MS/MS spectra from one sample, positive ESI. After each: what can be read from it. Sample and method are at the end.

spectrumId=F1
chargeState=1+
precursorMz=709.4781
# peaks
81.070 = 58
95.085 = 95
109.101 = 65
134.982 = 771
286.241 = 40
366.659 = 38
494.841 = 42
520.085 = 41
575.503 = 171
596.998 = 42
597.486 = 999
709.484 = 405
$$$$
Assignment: C38H71NaO8P+; most likely C38H71O8P as [M+Na]+. No structure assigned. Observed at 6.5 min.

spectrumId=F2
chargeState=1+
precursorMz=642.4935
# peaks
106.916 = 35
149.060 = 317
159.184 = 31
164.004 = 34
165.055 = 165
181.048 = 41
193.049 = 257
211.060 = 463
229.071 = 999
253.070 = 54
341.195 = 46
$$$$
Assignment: Best ion formula, uncertain: C36H68NO8+. Confidence 0.67. Observed at 6.5 min.
Peaks:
  149.060 C9H9O2+
  165.055 C9H9O3+
  193.049 C10H9O4+
  211.060 C10H11O5+
  229.071 C10H13O6+
  253.070 C12H13O6+
  341.195 C18H29O6+
Candidates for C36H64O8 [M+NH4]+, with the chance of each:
  CC(C)CCCCCCCCCCOC(=O)C1CC(C(=O)O)C(C(=O)O)CC1C(=O)OCCCCCCCCCCC(C)C: 0.11
  not listed: 0.89

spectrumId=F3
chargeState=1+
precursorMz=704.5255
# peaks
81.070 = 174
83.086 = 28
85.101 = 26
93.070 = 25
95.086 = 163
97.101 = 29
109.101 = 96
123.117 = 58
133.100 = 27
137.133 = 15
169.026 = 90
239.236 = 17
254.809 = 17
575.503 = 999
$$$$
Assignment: [M+NH4]+ of C38H71O8P; a weak lead is CCCCCC=CCC=CCCCCCCCC(=O)OC(COC(=O)CCCCCCCCCCCCCCC)COP(=O)(O)OC or something close to it. Likely class: Glycerophospholipids. Confidence 0.55. Observed at 6.6 min.
Peaks:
  81.070 C6H9+
  95.086 C7H11+
  109.101 C8H13+
  123.117 C9H15+
  169.026 C4H10O5P+
  575.503 C37H67O4+
Candidates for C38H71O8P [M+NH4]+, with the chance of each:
  CCCCCC=CCC=CCCCCCCCC(=O)OC(COC(=O)CCCCCCCCCCCCCCC)COP(=O)(O)OC: 0.55
  CCCCCC=CCC=CCCCCCCCC(=O)OCC(COP(=O)(O)OC)OC(=O)CCCCCCCCCCCCCCC (in silico): 0.04
  CCCCCC=CCCCCCCCC(=O)OCC(COP(=O)(O)OC)OC(=O)CCCCCCCC=CCCCCCCCCC: 0.03
  not listed: 0.38

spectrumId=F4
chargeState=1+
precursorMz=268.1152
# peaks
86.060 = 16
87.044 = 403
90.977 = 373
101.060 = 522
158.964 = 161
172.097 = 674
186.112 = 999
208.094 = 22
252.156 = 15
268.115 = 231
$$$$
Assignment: C11H19NNaO5+; most likely C11H19NO5 as [M+Na]+. No structure assigned. Another ion of the same compound would help confirm this. Confidence 0.72. Observed at 6.5 min.
Peaks:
  87.044 C4H7O2+
  101.060 C5H9O2+
  172.097 C8H14NO3+ (loss of C3H5NaO2)
  186.112 C9H16NO3+ (loss of C2H3NaO2)
  268.115 C11H19NNaO5+ precursor

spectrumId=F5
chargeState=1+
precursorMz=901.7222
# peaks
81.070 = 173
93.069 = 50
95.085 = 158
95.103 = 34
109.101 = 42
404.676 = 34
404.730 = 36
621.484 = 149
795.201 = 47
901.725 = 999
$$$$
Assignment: Best ion formula, uncertain: C57H98NaO6+. Observed at 6.5 min.
Peaks:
  81.070 C6H9+
  93.069 C7H9+
  95.085 C7H11+
  109.101 C8H13+
  621.484 C39H66NaO4+
  901.725 C57H98NaO6+ precursor

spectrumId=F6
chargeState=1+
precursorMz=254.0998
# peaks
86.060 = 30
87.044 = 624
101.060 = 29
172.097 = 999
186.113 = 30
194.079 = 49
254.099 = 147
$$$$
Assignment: Tentatively 2-[acetyl(2-acetyloxyethyl)amino]ethyl acetate, CC(=O)OCCN(CCOC(C)=O)C(C)=O (C10H17NO5, [M+Na]+). Likely class: Carboxylic acids and derivatives. Confidence 0.65. Observed at 6.6 min.
Peaks:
  87.044 C4H7O2+
  172.097 C8H14NO3+ (loss of C2H3NaO2)
  194.079 C8H13NNaO3+ (loss of C2H4O2)
  254.099 C10H17NNaO5+ precursor
Candidates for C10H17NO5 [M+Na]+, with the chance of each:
  2-[acetyl(2-acetyloxyethyl)amino]ethyl acetate, CC(=O)OCCN(CCOC(C)=O)C(C)=O: 0.65
  not listed: 0.35

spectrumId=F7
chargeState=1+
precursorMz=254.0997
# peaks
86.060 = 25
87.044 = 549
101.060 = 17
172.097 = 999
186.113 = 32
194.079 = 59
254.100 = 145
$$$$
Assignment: Tentatively 2-[acetyl(2-acetyloxyethyl)amino]ethyl acetate, CC(=O)OCCN(CCOC(C)=O)C(C)=O (C10H17NO5, [M+Na]+). Likely class: Carboxylic acids and derivatives. Confidence 0.65. Observed at 6.5 min.
Peaks:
  87.044 C4H7O2+
  172.097 C8H14NO3+ (loss of C2H3NaO2)
  194.079 C8H13NNaO3+ (loss of C2H4O2)
  254.100 C10H17NNaO5+ precursor
Candidates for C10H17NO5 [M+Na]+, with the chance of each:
  2-[acetyl(2-acetyloxyethyl)amino]ethyl acetate, CC(=O)OCCN(CCOC(C)=O)C(C)=O: 0.65
  not listed: 0.35

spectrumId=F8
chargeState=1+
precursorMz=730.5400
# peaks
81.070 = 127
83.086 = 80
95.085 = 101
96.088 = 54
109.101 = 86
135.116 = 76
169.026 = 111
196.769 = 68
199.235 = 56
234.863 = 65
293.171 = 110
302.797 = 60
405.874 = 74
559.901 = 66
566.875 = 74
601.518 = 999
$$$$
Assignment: Best ion formula, uncertain: C40H77NO8P+. Likely class: Glycerophospholipids. This scan alone may not settle the call. Confidence 0.88. Observed at 6.6 min.
Peaks:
  81.070 C6H9+
  83.086 C6H11+
  95.085 C7H11+
  109.101 C8H13+
  135.116 C10H15+
  169.026 C4H10O5P+
  601.518 C39H69O4+

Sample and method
Organism: Zea mays, Bacillus subtilis
Acquired on: Q-Exactive
Preparation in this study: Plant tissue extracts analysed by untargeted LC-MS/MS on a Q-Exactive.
Time: time point T2
Material: sprout
Dataset: Corn Time Laps II
